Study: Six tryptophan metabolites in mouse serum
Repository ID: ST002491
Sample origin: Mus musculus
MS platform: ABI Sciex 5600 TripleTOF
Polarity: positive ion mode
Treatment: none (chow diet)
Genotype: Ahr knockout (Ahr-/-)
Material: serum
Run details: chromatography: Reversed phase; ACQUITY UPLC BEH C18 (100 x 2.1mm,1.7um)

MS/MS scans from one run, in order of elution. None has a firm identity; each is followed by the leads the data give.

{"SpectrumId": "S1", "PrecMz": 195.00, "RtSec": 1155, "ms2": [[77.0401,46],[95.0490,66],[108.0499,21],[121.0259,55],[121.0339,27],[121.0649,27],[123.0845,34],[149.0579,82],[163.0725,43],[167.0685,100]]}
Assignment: No confident formula. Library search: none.

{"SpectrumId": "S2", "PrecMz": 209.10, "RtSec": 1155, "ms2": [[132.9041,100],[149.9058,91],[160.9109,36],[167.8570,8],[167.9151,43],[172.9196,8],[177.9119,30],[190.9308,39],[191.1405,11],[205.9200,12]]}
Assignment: Reads as inorganic or metal-containing ion. (p = 0.80)

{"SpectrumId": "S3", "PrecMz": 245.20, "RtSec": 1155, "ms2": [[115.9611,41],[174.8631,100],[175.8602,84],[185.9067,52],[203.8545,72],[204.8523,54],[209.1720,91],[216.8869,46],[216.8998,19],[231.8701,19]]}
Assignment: Reads as inorganic or metal-containing ion. A better scan would help confirm this. (p = 0.78)

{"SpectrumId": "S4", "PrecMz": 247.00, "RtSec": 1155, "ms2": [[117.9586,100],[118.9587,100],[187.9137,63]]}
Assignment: Reads as inorganic or metal-containing ion. A better scan would help confirm this. (p = 0.78)

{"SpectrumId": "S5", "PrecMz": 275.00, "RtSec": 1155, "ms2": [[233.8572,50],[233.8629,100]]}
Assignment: Reads as inorganic or metal-containing ion. A better scan would help confirm this. (p = 0.78)

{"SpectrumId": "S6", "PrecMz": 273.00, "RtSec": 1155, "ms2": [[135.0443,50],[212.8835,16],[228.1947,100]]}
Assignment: Reads as inorganic or metal-containing ion. A better scan would help confirm this. (p = 0.78)

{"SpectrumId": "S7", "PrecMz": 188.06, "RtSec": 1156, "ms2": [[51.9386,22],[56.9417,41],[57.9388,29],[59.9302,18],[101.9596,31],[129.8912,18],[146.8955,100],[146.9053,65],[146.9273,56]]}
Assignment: Reads as inorganic or metal-containing ion. A better scan would help confirm this. (p = 0.78)

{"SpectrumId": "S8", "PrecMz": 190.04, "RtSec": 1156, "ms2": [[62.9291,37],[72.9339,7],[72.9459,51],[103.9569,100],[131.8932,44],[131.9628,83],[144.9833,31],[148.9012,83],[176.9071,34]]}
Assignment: Reads as inorganic or metal-containing ion. A better scan would help confirm this. (p = 0.78)

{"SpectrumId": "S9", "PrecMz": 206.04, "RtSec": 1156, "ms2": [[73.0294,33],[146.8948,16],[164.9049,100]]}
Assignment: Reads as inorganic or metal-containing ion. A better scan would help confirm this. (p = 0.78)

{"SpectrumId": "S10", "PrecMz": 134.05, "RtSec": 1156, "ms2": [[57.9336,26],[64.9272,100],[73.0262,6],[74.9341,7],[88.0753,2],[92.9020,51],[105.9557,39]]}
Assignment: Reads as inorganic or metal-containing ion. (p = 0.80)

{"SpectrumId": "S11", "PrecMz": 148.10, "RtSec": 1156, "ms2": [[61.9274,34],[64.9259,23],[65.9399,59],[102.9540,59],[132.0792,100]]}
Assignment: Reads as inorganic or metal-containing ion. A better scan would help confirm this. (p = 0.78)

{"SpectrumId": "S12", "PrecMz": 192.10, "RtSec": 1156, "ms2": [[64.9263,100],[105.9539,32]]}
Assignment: Reads as inorganic or metal-containing ion. A better scan would help confirm this. (p = 0.78)

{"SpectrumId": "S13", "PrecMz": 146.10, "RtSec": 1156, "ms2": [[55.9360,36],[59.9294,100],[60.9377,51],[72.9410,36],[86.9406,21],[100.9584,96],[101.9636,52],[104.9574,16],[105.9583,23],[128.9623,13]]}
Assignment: Reads as inorganic or metal-containing ion. (p = 0.80)

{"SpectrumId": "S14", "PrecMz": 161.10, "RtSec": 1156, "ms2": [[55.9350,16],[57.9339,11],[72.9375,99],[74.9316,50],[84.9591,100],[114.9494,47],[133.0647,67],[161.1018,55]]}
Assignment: Reads as inorganic or metal-containing ion. A better scan would help confirm this. (p = 0.78)

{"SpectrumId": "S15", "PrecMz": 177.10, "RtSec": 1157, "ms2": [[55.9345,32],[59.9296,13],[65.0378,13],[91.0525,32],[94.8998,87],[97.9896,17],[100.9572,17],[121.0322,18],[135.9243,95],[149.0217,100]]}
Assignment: Reads as inorganic or metal-containing ion. A better scan would help confirm this. (p = 0.78)

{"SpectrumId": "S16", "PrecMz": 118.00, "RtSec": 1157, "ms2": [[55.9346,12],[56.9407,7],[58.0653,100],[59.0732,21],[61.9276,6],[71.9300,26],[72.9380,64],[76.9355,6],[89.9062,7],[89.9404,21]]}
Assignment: Reads as inorganic or metal-containing ion. (p = 0.80)

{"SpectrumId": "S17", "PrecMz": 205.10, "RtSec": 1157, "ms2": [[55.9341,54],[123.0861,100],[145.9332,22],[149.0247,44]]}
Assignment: Reads as inorganic or metal-containing ion. A better scan would help confirm this. (p = 0.78)

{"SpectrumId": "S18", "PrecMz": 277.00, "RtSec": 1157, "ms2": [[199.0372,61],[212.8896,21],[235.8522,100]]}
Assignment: Reads as inorganic or metal-containing ion. A better scan would help confirm this. (p = 0.78)

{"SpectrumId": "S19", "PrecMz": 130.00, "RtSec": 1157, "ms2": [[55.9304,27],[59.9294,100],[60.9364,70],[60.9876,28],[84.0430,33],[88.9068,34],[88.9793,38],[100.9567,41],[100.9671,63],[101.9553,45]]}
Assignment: Reads as inorganic or metal-containing ion. (p = 0.80)

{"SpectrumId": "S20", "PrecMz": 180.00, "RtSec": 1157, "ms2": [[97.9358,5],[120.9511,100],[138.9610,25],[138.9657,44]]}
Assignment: Reads as inorganic or metal-containing ion. (p = 0.80) The spectrum may be mixed.

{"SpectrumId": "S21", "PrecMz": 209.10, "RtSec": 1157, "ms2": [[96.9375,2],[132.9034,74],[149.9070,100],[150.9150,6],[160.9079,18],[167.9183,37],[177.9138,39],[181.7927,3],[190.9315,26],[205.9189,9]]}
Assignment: Reads as inorganic or metal-containing ion. (p = 0.80)

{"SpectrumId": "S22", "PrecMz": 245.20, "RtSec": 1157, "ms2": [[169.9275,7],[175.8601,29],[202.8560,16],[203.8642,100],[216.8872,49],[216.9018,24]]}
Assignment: Reads as inorganic or metal-containing ion. (p = 0.80)

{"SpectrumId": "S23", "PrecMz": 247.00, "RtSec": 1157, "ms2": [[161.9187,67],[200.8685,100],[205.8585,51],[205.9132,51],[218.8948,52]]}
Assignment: Reads as inorganic or metal-containing ion. A better scan would help confirm this. (p = 0.78)

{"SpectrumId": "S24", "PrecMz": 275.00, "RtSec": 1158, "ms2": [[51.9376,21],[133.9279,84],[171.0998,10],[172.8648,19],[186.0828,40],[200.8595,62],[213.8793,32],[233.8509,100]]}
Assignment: Reads as inorganic or metal-containing ion. (p = 0.80)

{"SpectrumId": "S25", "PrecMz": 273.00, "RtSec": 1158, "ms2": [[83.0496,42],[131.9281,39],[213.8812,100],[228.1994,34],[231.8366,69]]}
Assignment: Reads as inorganic or metal-containing ion. A better scan would help confirm this. (p = 0.78)

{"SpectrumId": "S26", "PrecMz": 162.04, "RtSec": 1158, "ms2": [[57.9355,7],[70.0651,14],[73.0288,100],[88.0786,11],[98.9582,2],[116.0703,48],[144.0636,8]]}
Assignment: Fragments with one fitting formula: 73.0288 C3H5O2+. No confident formula. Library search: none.

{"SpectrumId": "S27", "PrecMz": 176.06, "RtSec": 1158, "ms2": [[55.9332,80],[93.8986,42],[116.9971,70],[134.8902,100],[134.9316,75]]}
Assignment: Reads as inorganic or metal-containing ion. A better scan would help confirm this. (p = 0.78)

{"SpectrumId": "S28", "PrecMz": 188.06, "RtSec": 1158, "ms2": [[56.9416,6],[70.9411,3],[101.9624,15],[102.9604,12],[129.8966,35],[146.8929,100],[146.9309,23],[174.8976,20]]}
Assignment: Reads as inorganic or metal-containing ion. (p = 0.80)

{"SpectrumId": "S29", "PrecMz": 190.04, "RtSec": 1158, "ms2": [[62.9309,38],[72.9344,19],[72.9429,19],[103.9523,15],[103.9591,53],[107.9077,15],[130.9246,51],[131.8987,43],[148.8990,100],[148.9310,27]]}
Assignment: Reads as inorganic or metal-containing ion. (p = 0.80)

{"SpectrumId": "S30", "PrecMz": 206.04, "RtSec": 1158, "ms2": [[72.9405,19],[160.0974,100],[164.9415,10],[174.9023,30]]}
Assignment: Reads as siloxane background ion. A better scan would help confirm this. (p = 0.93)

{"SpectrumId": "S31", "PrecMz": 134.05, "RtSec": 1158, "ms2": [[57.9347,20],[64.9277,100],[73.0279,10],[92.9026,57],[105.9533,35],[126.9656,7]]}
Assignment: Reads as inorganic or metal-containing ion. (p = 0.80)

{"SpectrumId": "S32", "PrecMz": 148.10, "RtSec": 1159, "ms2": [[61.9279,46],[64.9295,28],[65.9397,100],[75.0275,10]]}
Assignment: Reads as inorganic or metal-containing ion. A better scan would help confirm this. (p = 0.78)

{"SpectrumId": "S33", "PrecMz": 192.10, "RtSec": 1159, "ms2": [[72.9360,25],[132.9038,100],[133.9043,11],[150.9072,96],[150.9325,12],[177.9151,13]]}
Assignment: Reads as inorganic or metal-containing ion. (p = 0.80)

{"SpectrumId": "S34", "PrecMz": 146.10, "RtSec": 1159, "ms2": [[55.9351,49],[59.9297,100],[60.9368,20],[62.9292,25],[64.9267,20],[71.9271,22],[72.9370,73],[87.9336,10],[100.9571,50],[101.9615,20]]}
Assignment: Reads as inorganic or metal-containing ion. (p = 0.80)
